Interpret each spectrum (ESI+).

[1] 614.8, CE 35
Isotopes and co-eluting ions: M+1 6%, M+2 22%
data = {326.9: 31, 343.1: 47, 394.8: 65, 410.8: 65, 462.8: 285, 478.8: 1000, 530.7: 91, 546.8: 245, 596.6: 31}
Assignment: Reads as inorganic or metal-containing ion. (p = 0.65). Observed at 10.5 min.

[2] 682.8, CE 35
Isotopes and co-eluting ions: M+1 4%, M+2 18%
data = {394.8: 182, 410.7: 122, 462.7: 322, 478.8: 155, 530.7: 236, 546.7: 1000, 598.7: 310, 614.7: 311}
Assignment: Reads as inorganic or metal-containing ion. (p = 0.65). Observed at 10.5 min.

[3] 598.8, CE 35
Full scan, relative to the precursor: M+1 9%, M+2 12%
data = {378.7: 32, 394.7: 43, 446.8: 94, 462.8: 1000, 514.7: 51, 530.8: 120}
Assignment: Reads as inorganic or metal-containing ion. (p = 0.65). Observed at 10.5 min.

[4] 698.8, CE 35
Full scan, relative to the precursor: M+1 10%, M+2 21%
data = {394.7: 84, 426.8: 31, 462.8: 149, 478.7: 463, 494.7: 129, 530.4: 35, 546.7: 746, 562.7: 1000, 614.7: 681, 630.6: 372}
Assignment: Reads as inorganic or metal-containing ion. (p = 0.65). Observed at 10.5 min.

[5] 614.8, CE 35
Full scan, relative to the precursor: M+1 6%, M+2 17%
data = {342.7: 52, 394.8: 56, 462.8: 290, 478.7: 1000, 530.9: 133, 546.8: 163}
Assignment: Reads as inorganic or metal-containing ion. (p = 0.65). Observed at 10.5 min.

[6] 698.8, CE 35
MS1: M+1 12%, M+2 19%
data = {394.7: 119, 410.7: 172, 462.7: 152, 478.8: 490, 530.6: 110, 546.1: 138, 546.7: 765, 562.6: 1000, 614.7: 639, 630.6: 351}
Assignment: Reads as inorganic or metal-containing ion. (p = 0.65). Observed at 10.5 min.

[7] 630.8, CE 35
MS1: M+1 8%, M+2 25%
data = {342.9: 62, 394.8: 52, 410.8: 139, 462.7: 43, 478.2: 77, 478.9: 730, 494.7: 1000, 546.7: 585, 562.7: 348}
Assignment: Reads as inorganic or metal-containing ion. (p = 0.65). Observed at 10.6 min.

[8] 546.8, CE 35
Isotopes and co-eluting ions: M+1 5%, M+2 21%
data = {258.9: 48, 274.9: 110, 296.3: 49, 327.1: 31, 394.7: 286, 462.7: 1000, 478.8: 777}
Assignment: Reads as inorganic or metal-containing ion. (p = 0.65). Observed at 10.6 min.

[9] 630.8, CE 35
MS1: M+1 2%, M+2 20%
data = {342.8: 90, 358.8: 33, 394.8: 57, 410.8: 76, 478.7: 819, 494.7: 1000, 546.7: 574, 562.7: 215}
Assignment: Reads as inorganic or metal-containing ion. (p = 0.65). Observed at 10.6 min.

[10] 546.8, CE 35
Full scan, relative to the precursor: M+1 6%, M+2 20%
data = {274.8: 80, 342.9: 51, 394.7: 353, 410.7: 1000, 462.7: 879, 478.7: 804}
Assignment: Reads as inorganic or metal-containing ion. (p = 0.65). Observed at 10.6 min.

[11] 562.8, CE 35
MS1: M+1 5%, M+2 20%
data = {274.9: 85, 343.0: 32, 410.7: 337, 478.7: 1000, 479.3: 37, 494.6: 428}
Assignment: Reads as inorganic or metal-containing ion. (p = 0.65). Observed at 10.7 min.

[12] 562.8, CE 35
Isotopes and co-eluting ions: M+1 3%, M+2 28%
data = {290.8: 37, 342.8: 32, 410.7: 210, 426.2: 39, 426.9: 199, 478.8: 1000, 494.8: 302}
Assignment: Reads as inorganic or metal-containing ion. (p = 0.65). Observed at 10.7 min.

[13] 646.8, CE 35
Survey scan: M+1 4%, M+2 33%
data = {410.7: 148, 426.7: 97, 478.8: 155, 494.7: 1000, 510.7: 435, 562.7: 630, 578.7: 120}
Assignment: Reads as inorganic or metal-containing ion. (p = 0.65). Observed at 10.7 min.

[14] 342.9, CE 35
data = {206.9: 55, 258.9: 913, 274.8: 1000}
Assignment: Reads as inorganic or metal-containing ion. (p = 0.65). Observed at 10.7 min.

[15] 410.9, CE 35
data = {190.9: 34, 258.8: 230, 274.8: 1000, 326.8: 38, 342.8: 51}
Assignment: Reads as inorganic or metal-containing ion. (p = 0.65). Observed at 10.7 min.

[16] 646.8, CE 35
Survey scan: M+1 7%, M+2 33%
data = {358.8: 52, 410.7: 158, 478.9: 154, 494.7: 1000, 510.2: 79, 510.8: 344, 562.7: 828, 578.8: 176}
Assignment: Reads as inorganic or metal-containing ion. (p = 0.65). Observed at 10.8 min.

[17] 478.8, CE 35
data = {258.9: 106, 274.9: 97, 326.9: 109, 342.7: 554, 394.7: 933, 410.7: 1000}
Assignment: Reads as inorganic or metal-containing ion. (p = 0.65). Observed at 10.8 min.

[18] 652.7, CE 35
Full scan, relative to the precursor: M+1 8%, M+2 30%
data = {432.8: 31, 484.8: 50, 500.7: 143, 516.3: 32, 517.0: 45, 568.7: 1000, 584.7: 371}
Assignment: Reads as inorganic or metal-containing ion. (p = 0.65). Observed at 10.8 min.

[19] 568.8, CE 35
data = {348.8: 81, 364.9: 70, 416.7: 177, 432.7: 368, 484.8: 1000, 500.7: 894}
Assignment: Reads as inorganic or metal-containing ion. (p = 0.65). Observed at 10.8 min.

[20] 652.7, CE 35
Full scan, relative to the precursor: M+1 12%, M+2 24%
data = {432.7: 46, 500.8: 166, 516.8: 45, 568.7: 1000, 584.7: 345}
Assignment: Reads as inorganic or metal-containing ion. (p = 0.65). Observed at 10.8 min.

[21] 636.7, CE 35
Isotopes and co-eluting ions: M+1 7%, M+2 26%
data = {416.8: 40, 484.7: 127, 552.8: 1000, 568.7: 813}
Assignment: Reads as inorganic or metal-containing ion. (p = 0.65). Observed at 10.8 min.

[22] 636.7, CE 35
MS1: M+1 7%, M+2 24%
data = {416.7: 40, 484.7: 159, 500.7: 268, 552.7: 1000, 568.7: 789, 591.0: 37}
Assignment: Reads as inorganic or metal-containing ion. (p = 0.65). Observed at 10.9 min.

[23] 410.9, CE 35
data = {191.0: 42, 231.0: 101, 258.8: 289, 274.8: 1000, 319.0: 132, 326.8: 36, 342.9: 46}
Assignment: Reads as inorganic or metal-containing ion. (p = 0.65). Observed at 10.9 min.

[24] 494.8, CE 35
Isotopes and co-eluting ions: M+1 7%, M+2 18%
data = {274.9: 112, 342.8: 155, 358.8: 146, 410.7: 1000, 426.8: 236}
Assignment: Reads as inorganic or metal-containing ion. (p = 0.65). Observed at 10.9 min.

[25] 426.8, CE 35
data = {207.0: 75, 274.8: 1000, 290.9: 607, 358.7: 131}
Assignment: Reads as inorganic or metal-containing ion. (p = 0.65). Observed at 10.9 min.

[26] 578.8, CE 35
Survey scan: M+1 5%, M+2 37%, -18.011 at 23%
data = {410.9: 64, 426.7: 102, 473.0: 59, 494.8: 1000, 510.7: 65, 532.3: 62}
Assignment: Reads as inorganic or metal-containing ion. (p = 0.65). Observed at 10.9 min.

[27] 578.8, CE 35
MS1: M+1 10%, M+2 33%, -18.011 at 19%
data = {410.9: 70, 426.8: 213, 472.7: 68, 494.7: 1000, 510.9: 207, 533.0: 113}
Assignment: Reads as inorganic or metal-containing ion. (p = 0.65). Observed at 10.9 min.

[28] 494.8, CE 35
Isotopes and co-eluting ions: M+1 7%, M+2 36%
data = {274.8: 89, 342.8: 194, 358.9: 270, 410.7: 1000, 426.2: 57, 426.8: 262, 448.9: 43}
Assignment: Reads as inorganic or metal-containing ion. (p = 0.65). Observed at 10.9 min.

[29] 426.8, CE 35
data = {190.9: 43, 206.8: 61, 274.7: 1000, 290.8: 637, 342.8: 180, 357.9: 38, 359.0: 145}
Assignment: Reads as inorganic or metal-containing ion. (p = 0.65). Observed at 10.9 min.

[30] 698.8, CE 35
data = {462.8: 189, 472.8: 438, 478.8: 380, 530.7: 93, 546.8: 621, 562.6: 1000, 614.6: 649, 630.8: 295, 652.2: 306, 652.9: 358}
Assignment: Reads as inorganic or metal-containing ion. (p = 0.65) The spectrum may be mixed. Observed at 11.0 min.

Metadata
Listed for the study as a whole: food metagenome, blank sample
MS platform: LTQ-FT (Thermo Fisher Scientific)
This injection: food: Liquid milk; organism: food metagenome
Title: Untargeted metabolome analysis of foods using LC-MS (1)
